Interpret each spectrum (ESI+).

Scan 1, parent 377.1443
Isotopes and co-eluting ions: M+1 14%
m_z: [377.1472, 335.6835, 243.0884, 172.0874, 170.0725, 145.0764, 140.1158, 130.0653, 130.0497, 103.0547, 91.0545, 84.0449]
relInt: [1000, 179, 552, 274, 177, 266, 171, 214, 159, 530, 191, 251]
label: ["C17H21N4O6+ precursor", null, "C12H11N4O2+", "C10H10N3+", "C10H8N3+", "C9H9N2+", null, "C9H8N+", "C5H8NO3+", "C8H7+", "C7H7+", "C4H6NO+"]
Interpretation: Likely Riboflavin, Cc1cc2nc3c(=O)[nH]c(=O)nc-3n(CC(O)C(O)C(O)CO)c2cc1C (C17H20N4O6, [M+H]+). Likely class: Pteridines and derivatives. Retention time: 5.2 min. Collision energy 53.
Candidates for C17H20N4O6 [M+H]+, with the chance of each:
Riboflavin, Cc1cc2nc3c(=O)[nH]c(=O)nc-3n(CC(O)C(O)C(O)CO)c2cc1C 75%
Cc1cc2nc(-c3nnco3)c(=O)n(CC(O)C(O)C(O)CO)c2cc1C 8%
Cc1cc2nc3[nH]c(=O)n(CC(O)C(O)C(O)CO)c(=O)c3nc2cc1C 5%
not listed 12%

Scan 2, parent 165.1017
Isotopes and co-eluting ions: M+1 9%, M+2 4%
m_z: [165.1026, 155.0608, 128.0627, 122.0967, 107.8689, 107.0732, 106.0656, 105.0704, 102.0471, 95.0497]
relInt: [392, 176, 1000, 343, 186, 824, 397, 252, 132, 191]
label: ["C9H13N2O+ precursor", null, null, "C8H12N+", null, "C7H9N+•", "C7H8N+", "C8H9+", "C8H6+•", "C6H7O+"]
Interpretation: Likely formula C9H12N2O ([M+H]+, ion C9H13N2O+). Likely class: Benzene and substituted derivatives. Retention time: 1.3 min. Collision energy 53.
Candidates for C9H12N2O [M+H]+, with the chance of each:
(2,6-dimethylphenyl)urea, Cc1cccc(C)c1NC(N)=O 12%
(2,4-dimethylphenyl)urea, Cc1ccc(NC(N)=O)c(C)c1 6%
not listed 82%

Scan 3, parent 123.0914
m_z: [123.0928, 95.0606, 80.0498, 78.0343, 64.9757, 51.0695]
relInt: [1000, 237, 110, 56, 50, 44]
label: ["C7H11N2+ precursor", "C5H7N2+", "C5H6N+", "C5H4N+", null, null]
Interpretation: Likely formula C7H10N2 ([M+H]+, ion C7H11N2+). The spectrum may be mixed. Retention time: 5.7 min. Collision energy 53.
Candidates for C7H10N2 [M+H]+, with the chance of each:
2-ethyl-5-methylpyrazine, CCc1cnc(C)cn1 41%
1-ethyl-6-methylidenepyrimidine, C=C1C=CN=CN1CC 5%
1-ethyl-1,3-diazepine, CCN1C=CC=CN=C1 4%
not listed 50%

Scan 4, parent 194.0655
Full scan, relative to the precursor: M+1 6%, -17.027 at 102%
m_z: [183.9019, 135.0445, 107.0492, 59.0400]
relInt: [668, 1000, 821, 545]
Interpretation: The ion is C6H12NO6+. Another ion of the same compound would help confirm this. Some main peaks are unassigned, so the spectrum may be mixed. Retention time: 5.3 min. Collision energy 53.

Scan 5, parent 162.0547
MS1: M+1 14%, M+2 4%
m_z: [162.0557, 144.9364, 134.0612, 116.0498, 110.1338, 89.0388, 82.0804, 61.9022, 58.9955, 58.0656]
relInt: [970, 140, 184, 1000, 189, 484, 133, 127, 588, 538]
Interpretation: Likely formula C9H7NO2 ([M+H]+, ion C9H8NO2+). Retention time: 4.9 min. Collision energy 53.

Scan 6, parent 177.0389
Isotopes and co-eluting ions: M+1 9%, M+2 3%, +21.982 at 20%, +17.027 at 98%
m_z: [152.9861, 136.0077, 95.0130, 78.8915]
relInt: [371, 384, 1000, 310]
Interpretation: Likely formula C6H8O6 ([M+H]+, ion C6H9O6+). Some main peaks are unassigned, so the spectrum may be mixed. Retention time: 5.3 min. Collision energy 53.

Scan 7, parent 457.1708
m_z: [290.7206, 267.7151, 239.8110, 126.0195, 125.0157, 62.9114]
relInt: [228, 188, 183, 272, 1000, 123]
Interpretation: Candidate ion formulas, none certain: C25H30ClN2O2S+ (47% of fragment height). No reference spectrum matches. Retention time: 2.0 min. Collision energy 53.

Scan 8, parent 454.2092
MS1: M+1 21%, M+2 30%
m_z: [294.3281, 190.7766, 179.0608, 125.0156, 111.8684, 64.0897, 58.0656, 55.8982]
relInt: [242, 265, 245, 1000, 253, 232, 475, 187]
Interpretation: Candidate ion formulas, none certain: C22H33ClN3O5+ (47% of fragment height). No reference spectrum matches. Retention time: 3.0 min. Collision energy 53.

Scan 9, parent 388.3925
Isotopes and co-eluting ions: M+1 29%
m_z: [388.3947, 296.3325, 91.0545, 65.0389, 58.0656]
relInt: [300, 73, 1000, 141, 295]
label: ["C27H50N+ precursor", "C20H42N+", "C7H7+", "C5H5+", "C3H8N+"]
Interpretation: Likely N-Benzyldimethylstearyl ammonium, CCCCCCCCCCCCCCCCCC[N+](C)(C)Cc1ccccc1 or a close isomer (C27H50N, [M]+). Likely class: Benzene and substituted derivatives. Retention time: 3.1 min. Collision energy 53.
Candidates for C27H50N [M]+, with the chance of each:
N-Benzyldimethylstearyl ammonium, CCCCCCCCCCCCCCCCCC[N+](C)(C)Cc1ccccc1 87%
not listed 13%

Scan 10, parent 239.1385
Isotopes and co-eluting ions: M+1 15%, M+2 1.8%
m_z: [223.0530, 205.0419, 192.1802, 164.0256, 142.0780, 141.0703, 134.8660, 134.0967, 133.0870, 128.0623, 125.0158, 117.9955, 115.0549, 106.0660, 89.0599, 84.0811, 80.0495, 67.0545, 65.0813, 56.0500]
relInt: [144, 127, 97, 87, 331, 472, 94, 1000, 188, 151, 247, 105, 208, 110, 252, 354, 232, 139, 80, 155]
label: [null, null, null, null, "C11H10+•", "C11H9+", null, "C9H12N+", null, "C10H8+•", null, null, "C9H7+", "C7H8N+", null, "C5H10N+", "C5H6N+", "C5H7+", null, "C3H6N+"]
Interpretation: Likely formula C12H18N2O3 ([M+H]+, ion C12H19N2O3+). Likely class: Carboxylic acids and derivatives. A better scan would help confirm this. Retention time: 1.5 min. Collision energy 53.
Candidates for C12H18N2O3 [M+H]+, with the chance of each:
CC(=O)NC(CCCCn1cccc1)C(=O)O (in silico) 20%
not listed 80%

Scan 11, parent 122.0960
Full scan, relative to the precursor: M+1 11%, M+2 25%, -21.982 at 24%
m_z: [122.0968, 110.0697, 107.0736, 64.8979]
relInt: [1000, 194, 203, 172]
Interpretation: Likely formula C8H11N ([M+H]+, ion C8H12N+). Retention time: 0.7 min. Collision energy 53.

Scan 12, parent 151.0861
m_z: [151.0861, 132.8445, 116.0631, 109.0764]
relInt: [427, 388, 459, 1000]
label: ["C8H11N2O+ precursor", null, null, "C6H9N2+"]
Interpretation: Tentative composition C8H11N2O+. The spectrum may be mixed. Retention time: 1.3 min. Collision energy 53.
Candidates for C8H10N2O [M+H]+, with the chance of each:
3-Aminoacetanilide, CC(=O)Nc1cccc(N)c1 7%
4`-Aminoacetanilide, CC(=O)Nc1ccc(N)cc1 3%
not listed 90%

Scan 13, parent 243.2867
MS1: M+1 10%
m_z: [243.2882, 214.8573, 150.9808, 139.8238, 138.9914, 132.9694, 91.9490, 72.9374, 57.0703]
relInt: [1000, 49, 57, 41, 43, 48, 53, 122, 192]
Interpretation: Tentative composition C16H36N+. The selected precursor is its M+1 isotope peak. Retention time: 3.6 min. Collision energy 53.

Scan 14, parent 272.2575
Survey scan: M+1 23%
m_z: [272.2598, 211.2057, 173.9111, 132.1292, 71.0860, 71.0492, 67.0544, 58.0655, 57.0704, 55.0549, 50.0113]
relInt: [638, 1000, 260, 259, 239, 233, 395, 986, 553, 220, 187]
label: ["C16H34NO2+ precursor", "C14H27O+", null, null, "C5H11+", "C4H7O+", "C5H7+", "C3H8N+", "C4H9+", "C4H7+", null]
Interpretation: Tentative composition C16H34NO2+. Retention time: 4.3 min. Collision energy 53.

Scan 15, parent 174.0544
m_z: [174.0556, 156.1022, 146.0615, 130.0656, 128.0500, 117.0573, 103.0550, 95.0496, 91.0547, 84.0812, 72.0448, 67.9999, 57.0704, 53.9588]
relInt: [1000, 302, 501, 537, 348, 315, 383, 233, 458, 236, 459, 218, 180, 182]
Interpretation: Likely formula C10H7NO2 ([M+H]+, ion C10H8NO2+). The spectrum may be mixed. Retention time: 1.6 min. Collision energy 53.

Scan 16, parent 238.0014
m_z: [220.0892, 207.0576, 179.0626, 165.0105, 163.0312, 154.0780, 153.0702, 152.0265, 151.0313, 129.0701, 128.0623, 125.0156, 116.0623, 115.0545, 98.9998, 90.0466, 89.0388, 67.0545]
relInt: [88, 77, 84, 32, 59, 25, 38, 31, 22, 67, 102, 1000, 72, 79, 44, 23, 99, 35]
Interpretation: No formula scored well. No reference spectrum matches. The spectrum may be mixed. Retention time: 3.3 min. Collision energy 53.

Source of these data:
Source: Rattus norvegicus
Instrument: Thermo Q Exactive Orbitrap
Study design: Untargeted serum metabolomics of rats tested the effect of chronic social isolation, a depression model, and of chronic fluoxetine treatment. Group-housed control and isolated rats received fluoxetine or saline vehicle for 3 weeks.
Sample metadata: treatment: vehicle (saline); time: 3 weeks treatment; health: chronic social isolation (depression model); material: serum; group: Chronic social isolation
Title: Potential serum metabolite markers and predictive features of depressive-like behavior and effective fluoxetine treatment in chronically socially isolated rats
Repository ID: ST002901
